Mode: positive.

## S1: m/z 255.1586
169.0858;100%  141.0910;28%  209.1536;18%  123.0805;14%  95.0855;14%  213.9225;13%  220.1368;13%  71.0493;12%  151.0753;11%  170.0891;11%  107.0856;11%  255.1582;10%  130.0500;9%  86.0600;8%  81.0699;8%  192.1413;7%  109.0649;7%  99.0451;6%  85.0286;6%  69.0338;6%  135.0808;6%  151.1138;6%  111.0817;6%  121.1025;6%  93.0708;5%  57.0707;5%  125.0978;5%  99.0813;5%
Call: Likely formula C14H22O4 ([M+H]+, ion C14H23O4+). Confidence 0.86. Retention time: 184 s.
Annotated peaks: 255.1582 C14H23O4+ precursor; 209.1536 C13H21O2+; 169.0858 C9H13O3+; 151.0753 C9H11O2+; 141.0910 C8H13O2+; 135.0808 C9H11O+; 111.0817 C7H11O+; 109.0649 C7H9O+; 107.0856 C8H11+; 99.0813 C6H11O+; 99.0451 C5H7O2+; 95.0855 C7H11+; 93.0708 C7H9+; 85.0286 C4H5O2+; 81.0699 C6H9+; 71.0493 C4H7O+; 69.0338 C4H5O+; 57.0707 C4H9+

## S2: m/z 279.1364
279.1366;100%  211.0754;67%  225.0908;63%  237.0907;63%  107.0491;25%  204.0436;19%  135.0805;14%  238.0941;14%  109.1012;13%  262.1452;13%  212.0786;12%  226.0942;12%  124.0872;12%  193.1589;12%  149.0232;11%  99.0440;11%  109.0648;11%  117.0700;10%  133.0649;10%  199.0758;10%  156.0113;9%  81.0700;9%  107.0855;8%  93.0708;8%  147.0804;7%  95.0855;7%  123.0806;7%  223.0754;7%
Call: Likely formula C19H18O2 ([M+H]+, ion C19H19O2+). Confidence 0.75. Retention time: 180 s.
Structure candidates for C19H18O2 [M+H]+, most likely first: Oc1ccc2cc1Oc1ccc(cc1)CCC=CC=CC2 0.38; Oc1ccc2cc1-c1cc(ccc1O)CCC=CC=CC2 0.03; none of these 0.59
Annotated peaks: 279.1366 C19H19O2+ precursor; 237.0907 C16H13O2+; 225.0908 C15H13O2+; 223.0754 C15H11O2+; 211.0754 C14H11O2+; 199.0758 C13H11O2+; 147.0804 C10H11O+; 135.0805 C9H11O+; 133.0649 C9H9O+; 117.0700 C9H9+; 109.1012 C8H13+; 109.0648 C7H9O+; 107.0855 C8H11+; 107.0491 C7H7O+; 99.0440 C5H7O2+; 95.0855 C7H11+; 93.0708 C7H9+; 81.0700 C6H9+

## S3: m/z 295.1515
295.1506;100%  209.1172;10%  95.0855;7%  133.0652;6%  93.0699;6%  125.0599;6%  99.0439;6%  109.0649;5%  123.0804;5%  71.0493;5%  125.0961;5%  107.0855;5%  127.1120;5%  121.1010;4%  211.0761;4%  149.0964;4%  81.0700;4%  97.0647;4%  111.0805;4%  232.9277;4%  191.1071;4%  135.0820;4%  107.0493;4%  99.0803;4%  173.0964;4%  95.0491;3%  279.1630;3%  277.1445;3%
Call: Ion formula probably C14H24NaO5+. Confidence 0.56. Retention time: 183 s.
Annotated peaks: 295.1506 C14H24NaO5+ precursor; 209.1172 C12H17O3+; 191.1071 C12H15O2+; 173.0964 C12H13O+; 149.0964 C10H13O+; 133.0652 C9H9O+; 127.1120 C8H15O+; 125.0599 C7H9O2+; 121.1010 C9H13+; 111.0805 C7H11O+; 109.0649 C7H9O+; 107.0855 C8H11+; 107.0493 C7H7O+; 99.0803 C6H11O+; 99.0439 C5H7O2+; 97.0647 C6H9O+; 95.0855 C7H11+; 95.0491 C6H7O+; 93.0699 C7H9+; 81.0700 C6H9+; 71.0493 C4H7O+

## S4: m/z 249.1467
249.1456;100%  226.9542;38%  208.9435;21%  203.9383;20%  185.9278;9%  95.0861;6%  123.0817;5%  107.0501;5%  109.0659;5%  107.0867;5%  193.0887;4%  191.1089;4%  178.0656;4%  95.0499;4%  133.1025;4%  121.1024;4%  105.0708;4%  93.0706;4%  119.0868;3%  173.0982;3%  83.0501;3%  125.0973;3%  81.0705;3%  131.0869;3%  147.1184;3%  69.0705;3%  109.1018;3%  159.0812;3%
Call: By mass alone: 121.1024 C9H13+, 109.1018 C8H13+, 109.0659 C7H9O+, 107.0867 C8H11+, 95.0861 C7H11+, 95.0499 C6H7O+, 93.0706 C7H9+, 83.0501 C5H7O+, 81.0705 C6H9+, 69.0705 C5H9+. No confident formula. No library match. Retention time: 182 s.

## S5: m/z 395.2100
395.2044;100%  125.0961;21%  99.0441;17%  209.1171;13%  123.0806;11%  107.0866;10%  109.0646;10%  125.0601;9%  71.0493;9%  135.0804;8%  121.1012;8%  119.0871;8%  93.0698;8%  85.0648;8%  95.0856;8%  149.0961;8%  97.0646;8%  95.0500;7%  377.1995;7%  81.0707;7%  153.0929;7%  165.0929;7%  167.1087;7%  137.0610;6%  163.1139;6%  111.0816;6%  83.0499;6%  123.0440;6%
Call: Neutral losses: H2O to 377.1995. By mass alone: 137.0610 C8H9O2+, 121.1012 C9H13+, 111.0816 C7H11O+, 107.0866 C8H11+, 95.0856 C7H11+, 95.0500 C6H7O+, 93.0698 C7H9+, 83.0499 C5H7O+, 81.0707 C6H9+. No confident formula. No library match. Retention time: 184 s.

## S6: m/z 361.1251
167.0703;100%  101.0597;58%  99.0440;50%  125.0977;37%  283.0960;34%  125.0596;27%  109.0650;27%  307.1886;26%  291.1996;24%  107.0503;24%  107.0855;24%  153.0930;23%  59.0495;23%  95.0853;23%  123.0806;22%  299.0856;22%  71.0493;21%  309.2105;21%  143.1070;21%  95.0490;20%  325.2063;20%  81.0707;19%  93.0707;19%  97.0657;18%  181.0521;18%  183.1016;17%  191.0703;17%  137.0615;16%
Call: Ion formula probably C19H21O7+. Confidence 0.59. Retention time: 182 s.
Annotated peaks: 283.0960 C17H15O4+; 191.0703 C11H11O3+; 183.1016 C10H15O3+; 167.0703 C9H11O3+; 143.1070 C8H15O2+; 125.0596 C7H9O2+; 109.0650 C7H9O+; 107.0855 C8H11+; 107.0503 C7H7O+; 101.0597 C5H9O2+; 99.0440 C5H7O2+; 97.0657 C6H9O+; 95.0853 C7H11+; 95.0490 C6H7O+; 93.0707 C7H9+; 81.0707 C6H9+; 71.0493 C4H7O+; 59.0495 C3H7O+

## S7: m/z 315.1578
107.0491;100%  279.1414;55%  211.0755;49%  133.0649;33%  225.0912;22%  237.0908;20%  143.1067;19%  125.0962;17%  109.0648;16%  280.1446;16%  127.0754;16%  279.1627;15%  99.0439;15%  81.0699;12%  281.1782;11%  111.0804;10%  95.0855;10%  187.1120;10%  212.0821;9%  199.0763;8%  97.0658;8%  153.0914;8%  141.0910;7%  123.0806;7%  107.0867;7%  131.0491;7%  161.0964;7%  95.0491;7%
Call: Tentatively Oc1ccc2cc1Oc1ccc(cc1)CCC(O)CC(O)CC2 or a related isomer (C19H22O4, [M+H]+). Confidence 0.50. Retention time: 181 s.
Structure candidates for C19H22O4 [M+H]+, most likely first: Oc1ccc2cc1Oc1ccc(cc1)CCC(O)CC(O)CC2 0.19; Oc1ccc2cc1Oc1ccc(cc1)C(O)CC(O)CCCC2 0.03; none of these 0.78
Annotated peaks: 237.0908 C16H13O2+; 225.0912 C15H13O2+; 211.0755 C14H11O2+; 199.0763 C13H11O2+; 187.1120 C13H15O+; 161.0964 C11H13O+; 153.0914 C9H13O2+; 143.1067 C8H15O2+; 141.0910 C8H13O2+; 133.0649 C9H9O+; 131.0491 C9H7O+; 127.0754 C7H11O2+; 111.0804 C7H11O+; 109.0648 C7H9O+; 107.0867 C8H11+; 107.0491 C7H7O+; 99.0439 C5H7O2+; 97.0658 C6H9O+; 95.0855 C7H11+; 95.0491 C6H7O+; 81.0699 C6H9+

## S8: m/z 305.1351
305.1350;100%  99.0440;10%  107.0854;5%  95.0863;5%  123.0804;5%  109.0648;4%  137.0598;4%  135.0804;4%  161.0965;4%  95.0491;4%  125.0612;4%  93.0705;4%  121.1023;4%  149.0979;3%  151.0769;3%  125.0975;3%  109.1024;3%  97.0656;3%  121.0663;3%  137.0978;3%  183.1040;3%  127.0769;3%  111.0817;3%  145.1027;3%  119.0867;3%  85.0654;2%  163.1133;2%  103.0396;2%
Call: Likely formula C15H22O5 ([M+Na]+, ion C15H22NaO5+). A better scan would help confirm this. Confidence 0.83. Retention time: 184 s.
Annotated peaks: 305.1350 C15H22NaO5+ precursor; 161.0965 C11H13O+; 137.0598 C8H9O2+; 135.0804 C9H11O+; 121.1023 C9H13+; 119.0867 C9H11+; 111.0817 C7H11O+; 109.1024 C8H13+; 109.0648 C7H9O+; 107.0854 C8H11+; 103.0396 C4H7O3+; 99.0440 C5H7O2+; 97.0656 C6H9O+; 95.0863 C7H11+; 95.0491 C6H7O+; 93.0705 C7H9+; 85.0654 C5H9O+

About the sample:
Sample origin: Homo sapiens
MS platform: Q Exactive
Preparation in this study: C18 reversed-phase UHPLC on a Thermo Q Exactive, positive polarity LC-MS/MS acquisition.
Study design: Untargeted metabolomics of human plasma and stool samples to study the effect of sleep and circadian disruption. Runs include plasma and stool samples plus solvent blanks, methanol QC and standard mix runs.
Sample: method: C18 RP-UHPLC, positive mode, Q Exactive; material: feces
Title: ONR HumanStudy
Accession: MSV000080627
